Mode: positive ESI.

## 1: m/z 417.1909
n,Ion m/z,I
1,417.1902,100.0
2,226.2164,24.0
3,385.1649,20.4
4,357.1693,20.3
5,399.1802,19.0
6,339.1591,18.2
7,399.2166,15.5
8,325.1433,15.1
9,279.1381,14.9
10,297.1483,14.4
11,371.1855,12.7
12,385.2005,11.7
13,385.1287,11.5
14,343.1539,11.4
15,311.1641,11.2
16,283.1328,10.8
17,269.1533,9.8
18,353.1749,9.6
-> Ion C23H29O7+, likely [M+H]+ of C23H28O7; structure open. tR 495 s.
Annotated peaks: 417.1902: C23H29O7+ precursor; 399.1802: C23H27O6+ loss of H2O; 385.1649: C22H25O6+ loss of CH4O; 371.1855: C22H27O5+ loss of CH2O2; 357.1693: C21H25O5+ loss of C2H4O2; 353.1749: C22H25O4+ loss of CH2O2 + H2O; 343.1539: C20H23O5+ loss of C3H6O2; 339.1591: C21H23O4+ loss of C2H6O3; 325.1433: C20H21O4+ loss of C3H8O3; 311.1641: C20H23O3+; 297.1483: C19H21O3+; 283.1328: C18H19O3+; 279.1381: C19H19O2+; 269.1533: C18H21O2+

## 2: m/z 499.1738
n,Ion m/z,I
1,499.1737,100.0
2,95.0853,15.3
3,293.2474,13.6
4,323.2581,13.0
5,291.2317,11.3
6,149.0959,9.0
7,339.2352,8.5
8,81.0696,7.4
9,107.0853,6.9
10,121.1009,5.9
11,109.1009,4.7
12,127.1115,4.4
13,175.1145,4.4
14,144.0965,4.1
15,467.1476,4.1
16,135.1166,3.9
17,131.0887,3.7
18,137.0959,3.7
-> Neutral losses: CH4O to 467.1476. Small ions: 149.0959 C10H13O+, 137.0959 C9H13O+, 135.1166 C10H15+, 127.1115 C8H15O+, 121.1009 C9H13+, 109.1009 C8H13+, 107.0853 C8H11+, 95.0853 C7H11+, 81.0696 C6H9+. No formula scored well. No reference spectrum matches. tR 496 s.

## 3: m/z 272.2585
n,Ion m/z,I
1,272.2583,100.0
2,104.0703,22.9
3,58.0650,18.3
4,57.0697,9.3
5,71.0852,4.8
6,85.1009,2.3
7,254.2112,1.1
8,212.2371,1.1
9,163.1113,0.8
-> Likely 2-(Dodecyldimethylammonio)acetate, CCCCCCCCCCCC[N+](C)(C)CC(=O)[O-] or a close isomer (C16H33NO2, [M+H]+). tR 498 s.
Annotated peaks: 272.2583: C16H34NO2+ precursor; 212.2371: C14H30N+ loss of C2H4O2; 104.0703: C4H10NO2+; 85.1009: C6H13+; 71.0852: C5H11+; 58.0650: C3H8N+; 57.0697: C4H9+
Candidates for C16H33NO2 [M+H]+, with the chance of each: 2-(Dodecyldimethylammonio)acetate, CCCCCCCCCCCC[N+](C)(C)CC(=O)[O-] 0.82; not listed 0.18

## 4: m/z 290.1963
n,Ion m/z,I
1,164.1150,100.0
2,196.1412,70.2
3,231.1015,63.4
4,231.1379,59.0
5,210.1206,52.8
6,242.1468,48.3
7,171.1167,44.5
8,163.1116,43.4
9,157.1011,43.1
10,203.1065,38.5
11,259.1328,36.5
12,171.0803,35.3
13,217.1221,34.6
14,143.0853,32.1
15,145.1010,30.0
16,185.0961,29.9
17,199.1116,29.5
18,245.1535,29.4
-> The ion is C14H28NO5+. This scan alone may not settle the call. Much of the strong signal is not assigned to this ion. tR 498 s.

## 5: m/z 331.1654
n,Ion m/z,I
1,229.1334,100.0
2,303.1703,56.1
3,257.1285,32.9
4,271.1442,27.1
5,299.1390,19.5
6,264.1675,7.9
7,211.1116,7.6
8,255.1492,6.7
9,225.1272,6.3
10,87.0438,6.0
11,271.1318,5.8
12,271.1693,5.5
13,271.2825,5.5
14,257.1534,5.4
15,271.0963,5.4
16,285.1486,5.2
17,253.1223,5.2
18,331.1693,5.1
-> Ion C18H23N2O4+, likely [M+H]+ of C18H22N2O4; structure open. tR 498 s.
Annotated peaks: 303.1703: C17H23N2O3+ loss of CO; 299.1390: C17H19N2O3+ loss of CH4O; 271.1442: C16H19N2O2+ loss of C2H4O2; 271.1318: C17H19O3+ loss of CH4N2O; 271.0963: C16H15O4+ loss of C2H8N2; 257.1534: C17H21O2+ loss of CH2N2O2; 257.1285: C15H17N2O2+ loss of C3H6O2; 255.1492: C16H19N2O+ loss of C2H4O3; 253.1223: C17H17O2+ loss of CH6N2O2; 229.1334: C14H17N2O+; 225.1272: C16H17O+; 211.1116: C15H15O+; 87.0438: C4H7O2+

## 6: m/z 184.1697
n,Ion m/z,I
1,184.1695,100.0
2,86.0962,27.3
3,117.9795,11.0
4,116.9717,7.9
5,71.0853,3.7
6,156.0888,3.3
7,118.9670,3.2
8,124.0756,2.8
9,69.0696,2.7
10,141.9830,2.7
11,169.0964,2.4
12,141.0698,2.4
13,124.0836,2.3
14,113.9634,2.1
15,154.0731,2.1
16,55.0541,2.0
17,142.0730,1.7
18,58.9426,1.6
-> Ion C11H22NO+, likely [M+H]+ of C11H21NO; structure open. tR 502 s.
Annotated peaks: 184.1695: C11H22NO+ precursor; 86.0962: C5H12N+ loss of C6H10O; 71.0853: C5H11+; 69.0696: C5H9+; 55.0541: C4H7+

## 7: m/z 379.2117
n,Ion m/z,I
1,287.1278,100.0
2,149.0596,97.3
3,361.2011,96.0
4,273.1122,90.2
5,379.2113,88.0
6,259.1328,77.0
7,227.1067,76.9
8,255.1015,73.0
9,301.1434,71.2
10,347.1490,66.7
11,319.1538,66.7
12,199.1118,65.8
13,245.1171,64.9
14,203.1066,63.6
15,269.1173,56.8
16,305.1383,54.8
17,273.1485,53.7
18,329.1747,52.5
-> Ion C21H31O6+, likely [M+H]+ of C21H30O6; structure open. tR 503 s.
Annotated peaks: 379.2113: C21H31O6+ precursor; 361.2011: C21H29O5+ loss of H2O; 329.1747: C20H25O4+ loss of CH6O2; 319.1538: C18H23O5+ loss of C3H8O; 305.1383: C17H21O5+ loss of C4H10O; 301.1434: C18H21O4+ loss of C3H10O2; 273.1485: C17H21O3+; 259.1328: C16H19O3+; 245.1171: C15H17O3+; 203.1066: C13H15O2+; 199.1118: C14H15O+; 149.0596: C9H9O2+

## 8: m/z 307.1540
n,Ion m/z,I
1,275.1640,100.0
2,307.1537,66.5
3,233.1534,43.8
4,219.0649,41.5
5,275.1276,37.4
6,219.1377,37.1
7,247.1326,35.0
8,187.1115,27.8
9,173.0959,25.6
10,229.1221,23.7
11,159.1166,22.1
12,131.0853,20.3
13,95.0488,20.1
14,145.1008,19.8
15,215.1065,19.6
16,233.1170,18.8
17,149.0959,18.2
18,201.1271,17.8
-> Ion C17H23O5+, likely [M+H]+ of C17H22O5; structure open. tR 506 s.
Annotated peaks: 307.1537: C17H23O5+ precursor; 275.1276: C16H19O4+ loss of CH4O; 247.1326: C15H19O3+ loss of C2H4O2; 233.1534: C15H21O2+ loss of C2H2O3; 233.1170: C14H17O3+ loss of C3H6O2; 229.1221: C15H17O2+ loss of C2H6O3; 219.1377: C14H19O2+ loss of C3H4O3; 219.0649: C12H11O4+ loss of C5H12O; 215.1065: C14H15O2+ loss of C3H8O3; 201.1271: C14H17O+; 187.1115: C13H15O+; 173.0959: C12H13O+; 159.1166: C12H15+; 149.0959: C10H13O+; 145.1008: C11H13+; 131.0853: C10H11+; 95.0488: C6H7O+

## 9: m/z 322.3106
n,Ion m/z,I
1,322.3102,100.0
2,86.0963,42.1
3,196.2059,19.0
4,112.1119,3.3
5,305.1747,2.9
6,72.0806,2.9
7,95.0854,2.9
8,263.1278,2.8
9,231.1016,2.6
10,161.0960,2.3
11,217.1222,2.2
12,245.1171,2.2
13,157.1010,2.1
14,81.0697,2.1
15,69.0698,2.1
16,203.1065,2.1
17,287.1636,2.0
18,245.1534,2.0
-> Ion formula probably C21H40NO+. tR 507 s.
Annotated peaks: 322.3102: C21H40NO+ precursor; 196.2059: C13H26N+; 112.1119: C7H14N+; 95.0854: C7H11+; 86.0963: C5H12N+; 81.0697: C6H9+; 72.0806: C4H10N+; 69.0698: C5H9+

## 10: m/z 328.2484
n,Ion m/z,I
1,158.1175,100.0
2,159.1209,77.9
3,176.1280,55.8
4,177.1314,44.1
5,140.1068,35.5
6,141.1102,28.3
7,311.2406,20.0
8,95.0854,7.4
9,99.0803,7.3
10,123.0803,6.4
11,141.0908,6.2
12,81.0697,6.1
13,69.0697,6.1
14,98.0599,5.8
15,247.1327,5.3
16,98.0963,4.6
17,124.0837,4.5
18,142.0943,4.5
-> [M+H]+ of C18H33NO4; a weak lead is CC(C)CC1NC(=O)CCCCCCCC(C)OC(=O)CC1O or something close to it. tR 512 s.
Annotated peaks: 176.1280: C8H18NO3+; 158.1175: C8H16NO2+; 141.0908: C8H13O2+; 140.1068: C8H14NO+; 123.0803: C8H11O+; 99.0803: C6H11O+; 98.0963: C6H12N+; 98.0599: C5H8NO+; 95.0854: C7H11+; 81.0697: C6H9+; 69.0697: C5H9+

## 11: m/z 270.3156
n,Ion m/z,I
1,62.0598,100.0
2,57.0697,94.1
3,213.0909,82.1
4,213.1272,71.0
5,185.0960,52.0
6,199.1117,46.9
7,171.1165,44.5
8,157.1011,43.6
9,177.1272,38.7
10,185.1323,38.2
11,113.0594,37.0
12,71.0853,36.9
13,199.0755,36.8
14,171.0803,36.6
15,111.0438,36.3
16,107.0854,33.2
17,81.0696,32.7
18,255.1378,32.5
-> Ion formula probably C18H40N+. Much of the strong signal is not assigned to this ion. tR 513 s.

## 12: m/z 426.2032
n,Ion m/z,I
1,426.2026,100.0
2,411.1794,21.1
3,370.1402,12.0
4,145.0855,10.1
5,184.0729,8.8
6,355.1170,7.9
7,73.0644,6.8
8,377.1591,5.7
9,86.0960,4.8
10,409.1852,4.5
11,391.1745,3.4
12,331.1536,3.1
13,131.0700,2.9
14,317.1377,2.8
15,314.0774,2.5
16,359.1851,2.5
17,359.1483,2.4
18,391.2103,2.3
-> Neutral losses: C4H8 to 370.1402. Small ions: 145.0855 C7H13O3+, 131.0700 C6H11O3+, 86.0960 C5H12N+, 73.0644 C4H9O+. No formula scored well. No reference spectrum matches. tR 514 s.

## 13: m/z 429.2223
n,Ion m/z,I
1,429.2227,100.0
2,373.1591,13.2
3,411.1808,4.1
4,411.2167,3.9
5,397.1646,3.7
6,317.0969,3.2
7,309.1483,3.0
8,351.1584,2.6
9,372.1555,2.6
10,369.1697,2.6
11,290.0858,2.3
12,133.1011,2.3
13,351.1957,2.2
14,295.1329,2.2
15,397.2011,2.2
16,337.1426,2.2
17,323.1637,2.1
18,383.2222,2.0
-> Neutral losses: C4H8 to 373.1591. Small ions: 133.1011 C10H13+. No formula scored well. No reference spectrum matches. tR 514 s.

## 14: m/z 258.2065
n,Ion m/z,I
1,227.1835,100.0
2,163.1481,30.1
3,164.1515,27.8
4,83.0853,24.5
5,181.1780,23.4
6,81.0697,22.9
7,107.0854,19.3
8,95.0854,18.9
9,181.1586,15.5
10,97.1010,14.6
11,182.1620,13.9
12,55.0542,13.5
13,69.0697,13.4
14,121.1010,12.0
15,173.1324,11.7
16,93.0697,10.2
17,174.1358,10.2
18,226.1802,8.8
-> The ion is C14H28NO3+. This scan alone may not settle the call. tR 514 s.
Annotated peaks: 226.1802: C13H24NO2+ loss of CH4O; 181.1586: C12H21O+ loss of C2H7NO2; 173.1324: C13H17+ loss of CH11NO3; 163.1481: C12H19+ loss of C2H9NO3; 121.1010: C9H13+; 107.0854: C8H11+; 97.1010: C7H13+; 95.0854: C7H11+; 93.0697: C7H9+; 83.0853: C6H11+; 81.0697: C6H9+; 69.0697: C5H9+; 55.0542: C4H7+

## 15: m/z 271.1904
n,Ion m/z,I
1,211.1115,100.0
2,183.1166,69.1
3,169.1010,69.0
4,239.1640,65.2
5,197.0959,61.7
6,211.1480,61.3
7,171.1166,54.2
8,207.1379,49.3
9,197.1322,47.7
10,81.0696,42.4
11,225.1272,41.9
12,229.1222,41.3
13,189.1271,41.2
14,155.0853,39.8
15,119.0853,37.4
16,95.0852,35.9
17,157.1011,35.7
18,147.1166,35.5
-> Ion formula probably C15H27O4+. This ion alone may not settle the call. tR 516 s.
Annotated peaks: 239.1640: C14H23O3+ loss of CH4O; 207.1379: C13H19O2+ loss of C2H8O2; 189.1271: C13H17O+ loss of C2H10O3; 183.1166: C14H15+ loss of CH12O4; 171.1166: C13H15+; 169.1010: C13H13+; 157.1011: C12H13+; 155.0853: C12H11+; 147.1166: C11H15+; 119.0853: C9H11+; 95.0852: C7H11+; 81.0696: C6H9+

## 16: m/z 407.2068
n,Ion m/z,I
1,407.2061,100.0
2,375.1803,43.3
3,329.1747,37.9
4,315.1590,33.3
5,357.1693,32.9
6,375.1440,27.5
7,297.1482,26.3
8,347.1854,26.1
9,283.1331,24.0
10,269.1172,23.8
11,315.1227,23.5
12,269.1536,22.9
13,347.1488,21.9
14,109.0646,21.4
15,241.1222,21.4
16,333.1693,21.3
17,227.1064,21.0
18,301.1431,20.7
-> Ion C22H31O7+, likely [M+H]+ of C22H30O7; structure open. tR 519 s.
Annotated peaks: 407.2061: C22H31O7+ precursor; 375.1803: C21H27O6+ loss of CH4O; 357.1693: C21H25O5+ loss of CH6O2; 347.1854: C20H27O5+ loss of C2H4O2; 347.1488: C19H23O6+ loss of C3H8O; 333.1693: C19H25O5+ loss of C3H6O2; 329.1747: C20H25O4+ loss of C2H6O3; 315.1590: C19H23O4+ loss of C3H8O3; 301.1431: C18H21O4+; 297.1482: C19H21O3+; 269.1536: C18H21O2+; 241.1222: C16H17O2+; 227.1064: C15H15O2+; 109.0646: C7H9O+

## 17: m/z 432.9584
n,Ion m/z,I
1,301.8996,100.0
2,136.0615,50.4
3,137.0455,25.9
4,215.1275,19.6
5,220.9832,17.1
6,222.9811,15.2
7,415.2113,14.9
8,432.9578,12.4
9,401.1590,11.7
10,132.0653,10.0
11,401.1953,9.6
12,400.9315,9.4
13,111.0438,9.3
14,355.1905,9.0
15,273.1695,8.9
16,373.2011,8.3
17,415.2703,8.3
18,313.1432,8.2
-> Small ions: 137.0455 C5H5N4O+, 136.0615 C5H6N5+, 132.0653 C5H10NO3+, 111.0438 C6H7O2+. Often a marker: 136.0615 (protonated adenine); isomers are possible. No formula scored well. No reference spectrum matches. tR 520 s.

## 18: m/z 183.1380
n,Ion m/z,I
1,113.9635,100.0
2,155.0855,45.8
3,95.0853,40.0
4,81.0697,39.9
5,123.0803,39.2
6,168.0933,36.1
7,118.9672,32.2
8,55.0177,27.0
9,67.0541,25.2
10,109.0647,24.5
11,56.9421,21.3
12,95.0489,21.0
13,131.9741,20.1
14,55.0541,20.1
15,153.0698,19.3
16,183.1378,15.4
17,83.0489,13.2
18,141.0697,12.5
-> Ion C11H19O2+, likely [M+H]+ of C11H18O2; structure open. tR 520 s.

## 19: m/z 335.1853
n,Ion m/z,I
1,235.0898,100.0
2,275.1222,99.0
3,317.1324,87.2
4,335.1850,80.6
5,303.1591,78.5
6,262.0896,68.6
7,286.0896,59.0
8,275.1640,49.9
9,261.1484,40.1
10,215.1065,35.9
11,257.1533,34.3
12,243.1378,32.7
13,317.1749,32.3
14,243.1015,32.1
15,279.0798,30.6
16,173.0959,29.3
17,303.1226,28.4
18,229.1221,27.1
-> Ion formula probably C19H27O5+. tR 521 s.
Annotated peaks: 335.1850: C19H27O5+ precursor; 317.1749: C19H25O4+ loss of H2O; 303.1591: C18H23O4+ loss of CH4O; 275.1640: C17H23O3+ loss of C2H4O2; 261.1484: C16H21O3+ loss of C3H6O2; 257.1533: C17H21O2+ loss of C2H6O3; 243.1378: C16H19O2+ loss of C3H8O3; 229.1221: C15H17O2+; 215.1065: C14H15O2+; 173.0959: C12H13O+

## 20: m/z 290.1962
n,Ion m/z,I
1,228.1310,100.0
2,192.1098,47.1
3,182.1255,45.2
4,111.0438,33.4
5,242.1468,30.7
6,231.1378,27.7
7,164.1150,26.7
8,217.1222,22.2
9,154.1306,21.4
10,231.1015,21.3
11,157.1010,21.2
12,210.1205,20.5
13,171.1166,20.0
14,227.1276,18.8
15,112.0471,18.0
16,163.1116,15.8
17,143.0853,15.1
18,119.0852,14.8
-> Ion C14H28NO5+, likely [M+NH4]+ of C14H24O5; structure open. Much of the strong signal is not assigned to this ion. tR 526 s.

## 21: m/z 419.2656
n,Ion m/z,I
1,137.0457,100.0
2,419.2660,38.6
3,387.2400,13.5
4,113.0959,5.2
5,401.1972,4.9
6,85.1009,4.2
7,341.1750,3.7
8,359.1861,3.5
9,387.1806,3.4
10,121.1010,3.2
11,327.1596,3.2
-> Ion C22H35N4O4+, likely [M+H]+ of C22H34N4O4; structure open. tR 527 s.
Annotated peaks: 419.2660: C22H35N4O4+ precursor; 137.0457: C5H5N4O+; 113.0959: C7H13O+; 85.1009: C6H13+

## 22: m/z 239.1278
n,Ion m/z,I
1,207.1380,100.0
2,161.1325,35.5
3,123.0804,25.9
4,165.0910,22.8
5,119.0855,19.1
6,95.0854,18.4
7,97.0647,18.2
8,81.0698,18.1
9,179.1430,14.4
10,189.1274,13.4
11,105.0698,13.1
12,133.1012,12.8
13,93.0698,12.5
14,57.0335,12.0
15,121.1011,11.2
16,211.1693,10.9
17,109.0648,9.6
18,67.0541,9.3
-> Ion C13H19O4+, likely [M+H]+ of C13H18O4; structure open. tR 529 s.
Annotated peaks: 165.0910: C10H13O2+ loss of C3H6O2; 161.1325: C12H17+ loss of CH2O4; 133.1012: C10H13+; 123.0804: C8H11O+; 121.1011: C9H13+; 119.0855: C9H11+; 109.0648: C7H9O+; 105.0698: C8H9+; 97.0647: C6H9O+; 95.0854: C7H11+; 93.0698: C7H9+; 81.0698: C6H9+; 67.0541: C5H7+; 57.0335: C3H5O+

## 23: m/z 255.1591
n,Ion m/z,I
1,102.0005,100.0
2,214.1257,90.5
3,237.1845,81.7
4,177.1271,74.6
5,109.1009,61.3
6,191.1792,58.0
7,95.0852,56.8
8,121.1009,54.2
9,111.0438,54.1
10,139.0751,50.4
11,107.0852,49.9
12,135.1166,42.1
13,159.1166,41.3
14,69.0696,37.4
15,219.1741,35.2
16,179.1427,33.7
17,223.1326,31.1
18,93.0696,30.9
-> The ion is C14H23O4+. This scan alone may not settle the call. tR 532 s.
Annotated peaks: 223.1326: C13H19O3+ loss of CH4O; 179.1427: C12H19O+ loss of C2H4O3; 177.1271: C12H17O+ loss of C2H6O3; 159.1166: C12H15+ loss of C2H8O4; 139.0751: C8H11O2+; 135.1166: C10H15+; 121.1009: C9H13+; 111.0438: C6H7O2+; 109.1009: C8H13+; 107.0852: C8H11+; 95.0852: C7H11+; 93.0696: C7H9+; 69.0696: C5H9+

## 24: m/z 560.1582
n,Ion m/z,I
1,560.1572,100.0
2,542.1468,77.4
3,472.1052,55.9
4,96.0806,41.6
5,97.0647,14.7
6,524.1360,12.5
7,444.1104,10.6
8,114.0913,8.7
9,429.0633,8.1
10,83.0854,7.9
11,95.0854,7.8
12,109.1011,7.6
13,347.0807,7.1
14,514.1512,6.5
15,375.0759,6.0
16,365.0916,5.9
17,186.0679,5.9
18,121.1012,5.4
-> Neutral losses: H2O to 542.1468, 2 H2O to 524.1360. Small ions: 121.1012 C9H13+, 114.0913 C6H12NO+, 109.1011 C8H13+, 97.0647 C6H9O+, 96.0806 C6H10N+, 95.0854 C7H11+, 83.0854 C6H11+. Ranked ion formulas (unconfirmed): C27H30NO10S+ 0.28; C30H27ClN3O6+ 0.21; C18H35KNO16+ 0.12. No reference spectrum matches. tR 533 s.

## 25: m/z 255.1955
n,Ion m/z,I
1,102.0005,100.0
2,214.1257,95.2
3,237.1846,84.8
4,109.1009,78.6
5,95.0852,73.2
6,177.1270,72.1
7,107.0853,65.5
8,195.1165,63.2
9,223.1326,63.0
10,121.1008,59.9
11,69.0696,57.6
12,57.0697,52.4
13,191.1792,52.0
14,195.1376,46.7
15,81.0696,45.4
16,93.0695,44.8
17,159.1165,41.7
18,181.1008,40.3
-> Ion C15H27O3+, likely [M+H]+ of C15H26O3; structure open. tR 534 s.
Annotated peaks: 237.1846: C15H25O2+ loss of H2O; 195.1376: C12H19O2+ loss of C3H8O; 191.1792: C14H23+ loss of CH2O2 + H2O; 177.1270: C12H17O+ loss of C3H10O2; 159.1165: C12H15+ loss of C3H12O3; 121.1008: C9H13+; 109.1009: C8H13+; 107.0853: C8H11+; 95.0852: C7H11+; 93.0695: C7H9+; 81.0696: C6H9+; 69.0696: C5H9+; 57.0697: C4H9+

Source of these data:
Instrument: Orbitrap Fusion Lumos
Method: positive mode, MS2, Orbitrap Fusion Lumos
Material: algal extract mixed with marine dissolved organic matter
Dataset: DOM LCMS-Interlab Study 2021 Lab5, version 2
